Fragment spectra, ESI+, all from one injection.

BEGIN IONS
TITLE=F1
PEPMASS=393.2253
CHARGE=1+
85.0645 7 C5H9O+
164.8281 3
287.1977 27 C17H28NaO2+ (C3H6O4 lost)
291.1561 4
305.2073 6
313.2140 4 C19H30NaO2+ (CH4O4 lost)
331.2243 100 C19H32NaO3+ (CH2O3 lost)
375.2130 11 C20H32NaO5+ (H2O lost)
393.2247 88 precursor
END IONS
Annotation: Ion formula probably C20H34NaO6+. Estimated probability 0.88. Eluted at 6.7 min.

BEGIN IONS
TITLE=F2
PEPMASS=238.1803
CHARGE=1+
55.0547 4 C4H7+ (C10H17NO2 lost)
57.0704 32 C4H9+ (C10H15NO2 lost)
59.9675 1
60.0318 1
74.0966 6 C4H12N+ (C10H12O2 lost)
81.0337 3 C5H5O+ (C9H19NO lost)
85.0649 39 C5H9O+ (C9H15NO lost)
98.0600 3 C5H8NO+ (C9H16O lost)
121.1004 1
123.0438 11 C7H7O2+ (C7H17N lost)
137.0961 25 C9H13O+ (C5H11NO lost)
154.1224 5 C9H16NO+ (C5H8O lost)
165.0911 26 C10H13O2+ (C4H11N lost)
182.1175 12 C10H16NO2+ (C4H8 lost)
238.1801 100 precursor
END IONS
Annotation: A weak lead: FA 10:3;O amide of isobutylamine, C14H23NO2, [M+H]+. Estimated probability 0.60. Eluted at 6.9 min.

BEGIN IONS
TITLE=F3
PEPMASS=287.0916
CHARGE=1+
107.0491 2
119.0491 9 C8H7O+ (C8H8O4 lost)
123.0438 2
147.0441 70 C9H7O2+ (C7H8O3 lost)
165.0551 2
167.0339 93 C8H7O4+ (C8H8O lost)
185.0439 5 C8H9O5+ (C8H6 lost)
226.2169 8
287.0914 100 precursor
END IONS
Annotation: [M+H]+ of C16H14O5, probably Sakuranetin, COc1cc(O)c2c(c1)OC(c1ccc(O)cc1)CC2=O. Likely class: Flavonoids. Estimated probability 0.74. Eluted at 7.3 min.
Ranked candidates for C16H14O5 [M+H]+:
- Sakuranetin, COc1cc(O)c2c(c1)OC(c1ccc(O)cc1)CC2=O 0.74
- none of these 0.26

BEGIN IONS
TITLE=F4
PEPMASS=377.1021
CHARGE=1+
94.8642 2
116.8536 2
129.0331 2
179.0332 4 C9H7O4+ (C13H10O2 lost)
198.9311 2
234.2670 2
241.0472 6
255.0645 16 C15H11O4+ (C7H6O2 lost)
267.0650 70 C16H11O4+ (C6H6O2 lost)
268.0710 6
273.0734 27
283.0973 3
327.1006 2
334.3969 2
345.1098 3
359.1255 8
377.1012 100 precursor
END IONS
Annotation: C22H17O6+; most likely C22H16O6 as [M+H]+. No structure assigned. Estimated probability 0.71. Eluted at 7.8 min.
Ranked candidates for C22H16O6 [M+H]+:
- O=c1cc(-c2ccccc2)oc2c(Cc3cccc(O)c3O)c(O)cc(O)c12 0.18
- O=c1cc(-c2ccccc2)oc2c(Cc3cc(O)ccc3O)c(O)cc(O)c12 0.10
- none of these 0.72

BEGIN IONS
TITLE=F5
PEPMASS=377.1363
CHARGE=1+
241.0476 12 C12H10NaO4+ (C9H12O lost)
245.9461 3
255.0636 15 C13H12NaO4+ (C8H10O lost)
259.0573 4 C12H12NaO5+ (C9H10 lost)
267.0651 23 C16H11O4+ (C5H11NaO lost)
273.0735 60 C13H14NaO5+ (C8H8 lost)
327.0983 4
345.1094 8 C20H18NaO4+ (CH4O lost)
359.1255 25 C21H20NaO4+ (H2O lost)
377.1368 100 precursor
END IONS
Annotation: Ion formula probably C21H22NaO5+. Estimated probability 0.89. Eluted at 7.9 min.
Ranked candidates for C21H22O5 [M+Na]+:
- COc1cc(OC)c2c(c1C=CC(C)O)OC(c1ccccc1)CC2=O 0.06
- Tephrocandidin A, COc1cc(O)c(C=CC(C)(C)O)c2c1C(=O)CC(c1ccccc1)O2 0.03
- COc1cc(O)c2c(c1C=CC(C)(C)O)OC(c1ccccc1)CC2=O 0.03
- none of these 0.88

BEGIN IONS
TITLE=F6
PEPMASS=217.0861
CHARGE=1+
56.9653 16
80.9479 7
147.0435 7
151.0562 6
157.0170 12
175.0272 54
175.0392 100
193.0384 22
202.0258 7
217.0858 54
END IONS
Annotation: Ion formula probably C13H13O3+. Eluted at 8.1 min.

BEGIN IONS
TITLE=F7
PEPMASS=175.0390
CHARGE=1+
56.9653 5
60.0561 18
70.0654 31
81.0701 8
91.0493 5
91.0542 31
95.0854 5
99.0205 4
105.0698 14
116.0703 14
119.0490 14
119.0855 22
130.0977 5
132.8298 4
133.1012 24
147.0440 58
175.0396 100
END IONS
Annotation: Mass differences fit CO to 147.0440. Fragments with one fitting formula: 70.0654 C4H8N+. Eluted at 8.1 min.

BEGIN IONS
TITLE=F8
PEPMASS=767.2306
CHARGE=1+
365.0632 29 C18H14NaO7+
380.0868 15 C19H17NaO7+•
395.1102 100 C20H20NaO7+
END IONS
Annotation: Composition C40H40NaO14+; not identified further. Estimated probability 0.99. Eluted at 8.5 min.

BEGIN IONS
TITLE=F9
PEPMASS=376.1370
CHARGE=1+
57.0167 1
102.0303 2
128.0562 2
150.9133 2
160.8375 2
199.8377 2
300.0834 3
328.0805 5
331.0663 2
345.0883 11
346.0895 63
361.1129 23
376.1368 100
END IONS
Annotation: Ion formula probably C22H19N2O4+. What was isolated is the M+1 isotope of that ion. Eluted at 8.5 min.

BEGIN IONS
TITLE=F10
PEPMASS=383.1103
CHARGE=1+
175.0389 12 C10H7O3+
217.0858 5 C13H13O3+ (C6H7NaO4 lost)
227.0703 49 C14H11O3+ (C5H9NaO4 lost)
245.0809 100 C14H13O4+ (C5H7NaO3 lost)
251.0679 5 C14H12NaO3+ (C5H8O4 lost)
287.0914 9 C16H15O5+ (C3H5NaO2 lost)
309.0734 80 C16H14NaO5+ (C3H6O2 lost)
383.1101 84 precursor
END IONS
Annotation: [M+Na]+ of C19H20O7; best candidate, uncertain: Anti-inflammatory agent 57, CCC(=O)OC1c2c(ccc3ccc(=O)oc23)OC(C)(C)C1OC(C)=O. Estimated probability 0.62. Eluted at 8.8 min.
Ranked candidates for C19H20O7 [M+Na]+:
- Anti-inflammatory agent 57, CCC(=O)OC1c2c(ccc3ccc(=O)oc23)OC(C)(C)C1OC(C)=O 0.62
- none of these 0.38

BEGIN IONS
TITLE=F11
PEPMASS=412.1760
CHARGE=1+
69.9135 2
244.1312 3
268.0600 19 C15H10NO4+ (C8H16O2 lost)
270.0396 14 C14H8NO5+ (C9H18O lost)
272.0556 4
296.0909 4 C17H14NO4+ (C6H12O2 lost)
324.1212 4
338.1008 7
356.1131 100 C19H18NO6+ (C4H8 lost)
412.1725 12 precursor
END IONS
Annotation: Ion formula probably C23H26NO6+. Estimated probability 0.72. Eluted at 9.0 min.

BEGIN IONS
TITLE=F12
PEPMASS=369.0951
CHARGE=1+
68.8915 3
81.0257 4
95.0491 50 C6H7O+
105.0335 90 C7H5O+
123.0440 79 C7H7O2+
145.0258 10 C7H6NaO2+
163.0370 8 C7H8NaO3+
165.0538 13 C9H9O3+
187.0362 42 C9H8NaO3+ (C9H10O4 lost)
205.0472 100 C9H10NaO4+ (C9H8O3 lost)
207.0648 33 C11H11O4+ (C7H7NaO3 lost)
235.1057 4
247.0568 11 C11H12NaO5+ (C7H6O2 lost)
247.0963 42 C14H15O4+ (C4H3NaO3 lost)
267.0622 6 C14H12NaO4+ (C4H6O3 lost)
295.0119 4
369.0925 23 precursor
END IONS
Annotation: C18H18NaO7+; most likely C18H18O7 as [M+Na]+. No structure assigned. Estimated probability 0.70. Eluted at 9.0 min.
Ranked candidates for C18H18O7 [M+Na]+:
- CC(=O)OC(OC(=O)c1ccccc1)C1=CC=CC(O)C1OC(C)=O 0.29
- CC(=O)OC1C=CC2OC2(COC(=O)c2ccccc2)C1OC(C)=O 0.15
- none of these 0.56

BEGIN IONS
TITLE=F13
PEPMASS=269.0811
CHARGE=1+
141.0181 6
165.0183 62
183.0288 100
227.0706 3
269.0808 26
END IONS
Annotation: Ion formula probably C16H13O4+. Some main peaks are unassigned, so the spectrum may be mixed. Eluted at 9.1 min.

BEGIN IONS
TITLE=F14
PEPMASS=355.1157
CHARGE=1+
60.0831 4
81.0703 6 C6H9+
91.0542 100 C7H7+
105.0335 99 C7H5O+
109.0649 10 C7H9O+
115.8911 6
185.1886 5
187.0361 7 C9H8NaO3+ (C9H12O3 lost)
233.0795 40
295.0932 8 C16H16NaO4+ (C2H4O2 lost)
339.0983 6
355.1161 100 precursor
END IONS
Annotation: Ion formula probably C18H20NaO6+. Estimated probability 0.70. Eluted at 9.4 min.
Ranked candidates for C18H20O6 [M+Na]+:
- [(2R,3Z,5Z)-2,7-diacetyloxyhepta-3,5-dienyl] benzoate, CC(=O)OCC=CC=CC(COC(=O)c1ccccc1)OC(C)=O 0.16
- CC(=O)OCC=CC=C(COC(C)=O)COC(=O)c1ccccc1 0.06
- none of these 0.78

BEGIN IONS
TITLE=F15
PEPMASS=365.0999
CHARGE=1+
121.0653 7 C8H9O+
265.0469 59 C14H10NaO4+ (C5H8O2 lost)
287.1996 10
294.8871 5
365.0996 100 precursor
END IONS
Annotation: C19H18NaO6+; most likely C19H18O6 as [M+Na]+. No structure assigned. Estimated probability 0.76. Eluted at 9.4 min.
Ranked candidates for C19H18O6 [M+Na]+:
- CC=C(C)C(=O)OC1C(=O)c2c(ccc3ccc(=O)oc23)OC1(C)C 0.35
- Scuteflorin a, CC(C)=CC(=O)OC1C(=O)c2cc3ccc(=O)oc3cc2OC1(C)C 0.05
- Scuteflorin b, CC=C(C)C(=O)OC1C(=O)c2cc3ccc(=O)oc3cc2OC1(C)C 0.05
- none of these 0.55

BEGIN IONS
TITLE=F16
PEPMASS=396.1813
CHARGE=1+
97.9197 5
139.0595 5 C4H11O5+
146.8831 5
150.9059 5
152.1327 5
153.0152 5
268.0611 53 C15H10NO4+ (C8H16O lost)
315.7028 4
322.1078 18 C19H16NO4+ (C4H10O lost)
340.1185 20 C19H18NO5+ (C4H8 lost)
396.1811 100 precursor
END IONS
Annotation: C23H26NO5+; most likely C23H25NO5 as [M+H]+. No structure assigned. Likely class: Quinolines and derivatives. Estimated probability 0.84. Eluted at 9.5 min.

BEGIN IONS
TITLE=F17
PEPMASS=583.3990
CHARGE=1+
85.0285 44 C4H5O2+
95.0856 43 C7H11+
103.0389 56 C4H7O3+
107.0854 34 C8H11+
109.1011 63 C8H13+
119.0857 32 C9H11+
121.1012 48 C9H13+
127.0390 65 C6H7O3+
133.1011 31 C10H13+
135.1169 32 C10H15+
145.0495 37 C6H9O4+
149.1328 39 C11H17+
159.1171 42 C12H15+
163.0599 29 C6H11O5+
173.1323 29 C13H17+
269.2261 37 C20H29+
403.3378 33
421.3466 100 C30H45O+ (C6H10O5 lost)
END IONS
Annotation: Ion formula probably C36H55O6+. Estimated probability 0.88. Eluted at 9.7 min.

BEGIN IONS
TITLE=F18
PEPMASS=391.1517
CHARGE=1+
61.9734 2
92.0160 3
149.0232 5 C8H5O3+
163.8670 2
233.0807 7 C13H13O4+ (C9H11NaO lost)
239.0310 7 C12H8NaO4+ (C10H16O lost)
243.0604 3
248.7689 2
255.0629 6 C13H12NaO4+ (C9H12O lost)
257.0776 7 C13H14NaO4+ (C9H10O lost)
273.0730 25 C13H14NaO5+ (C9H10 lost)
287.0890 37 C14H16NaO5+ (C8H8 lost)
345.0657 13
359.1240 6
363.0765 3
391.1510 100 precursor
END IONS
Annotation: Ion formula probably C22H24NaO5+. Estimated probability 0.88. Eluted at 10.5 min.

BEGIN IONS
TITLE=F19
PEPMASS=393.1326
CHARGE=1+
123.0440 11 C7H7O2+
131.0490 5 C9H7O+
167.0338 20 C8H7O4+
179.0338 100 C9H7O4+
197.0444 35 C9H9O5+ (C14H12O lost)
271.0963 18 C16H15O4+ (C7H6O2 lost)
283.0962 27 C17H15O4+ (C6H6O2 lost)
393.1320 3 precursor
END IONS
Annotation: Tentatively COc1cc(O)c(C(=O)C=Cc2ccccc2)c(O)c1Cc1cccc(O)c1O or a related isomer (C23H20O6, [M+H]+). Likely class: Diarylheptanoids. Estimated probability 0.51. Eluted at 11.0 min.

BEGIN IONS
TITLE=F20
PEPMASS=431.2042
63.9125 2
90.9766 7
158.9645 3
226.9536 4
297.7899 3
317.2805 4
327.1927 13 C19H28NaO3+ (C3H4O4 lost)
353.1720 8 C20H26NaO4+ (C2H6O3 lost)
387.0739 3
387.1637 6
387.2138 100 C21H32NaO5+ (CO2 lost)
397.0446 3
401.0618 41
413.1914 7
416.0865 25
424.7278 3
431.2038 7 precursor
END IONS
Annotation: Ion formula probably C22H32NaO7+. Estimated probability 0.76. Eluted at 11.3 min.

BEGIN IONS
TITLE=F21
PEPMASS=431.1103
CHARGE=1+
51.0163 1
73.0569 1
90.9765 3
226.9500 1
327.1952 1
347.7107 1
363.9238 1
401.0627 22 C21H14NaO7+ (C2H6 lost)
416.0872 18 C22H17NaO7+•
417.7010 1
431.1100 100 precursor
END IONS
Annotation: Ion formula probably C23H20NaO7+. Estimated probability 0.72. Eluted at 11.4 min.

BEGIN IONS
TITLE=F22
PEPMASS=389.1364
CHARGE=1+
119.0809 2
291.0617 12 C16H12NaO4+ (C6H10O lost)
305.0413 6 C16H10NaO5+ (C6H12 lost)
319.0576 30 C17H12NaO5+ (C5H10 lost)
320.0656 100 C17H13NaO5+•
321.0730 18 C17H14NaO5+ (C5H8 lost)
389.1347 22 precursor
END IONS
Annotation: Ion formula probably C22H22NaO5+. Estimated probability 0.86. Eluted at 11.8 min.

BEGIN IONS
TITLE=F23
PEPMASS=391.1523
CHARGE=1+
149.0229 12 C8H5O3+
303.3707 6
333.1095 25 C19H18NaO4+ (C3H6O lost)
373.1405 100 C22H22NaO4+ (H2O lost)
391.1531 6 precursor
END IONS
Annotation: Ion formula probably C22H24NaO5+. This ion alone may not settle the call. Estimated probability 0.78. Eluted at 12.0 min.

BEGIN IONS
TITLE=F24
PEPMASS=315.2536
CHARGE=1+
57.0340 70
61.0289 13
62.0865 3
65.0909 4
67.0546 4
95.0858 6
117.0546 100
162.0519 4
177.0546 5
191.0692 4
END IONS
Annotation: Formula candidates: C18H35O4+ (72% of fragment height). Top candidate: [M+H]+ of C18H34O4. Under C18H35O4+: peaks explained: 117.0546 C5H9O3+, 95.0858 C7H11+, 61.0289 C2H5O2+, 57.0340 C3H5O+. Eluted at 12.0 min.

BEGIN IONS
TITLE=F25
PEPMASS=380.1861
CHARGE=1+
252.0653 36 C15H10NO3+ (C8H16O lost)
264.0654 9 C16H10NO3+ (C7H16O lost)
264.1021 7 C17H14NO2+ (C6H12O2 lost)
288.1013 7
291.0875 3
306.1124 100 C19H16NO3+ (C4H10O lost)
324.1229 83 C19H18NO4+ (C4H8 lost)
380.1828 6 precursor
END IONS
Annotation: C23H26NO4+; most likely C23H25NO4 as [M+H]+. No structure assigned. Likely class: Quinolines and derivatives. Estimated probability 0.88. Eluted at 12.5 min.

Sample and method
Instrument: Q Exactive
Preparation in this study: Natural product library plates analysed by LC-MS/MS, Q Exactive, positive ionisation mode.
Study design: A library of natural product samples arranged in multi-well plates was profiled by LC-MS/MS in positive mode on a Q Exactive for GNPS spectral library building. No treatment comparison is designed.
Material: natural product library plate
Method: Q Exactive, positive mode
Project: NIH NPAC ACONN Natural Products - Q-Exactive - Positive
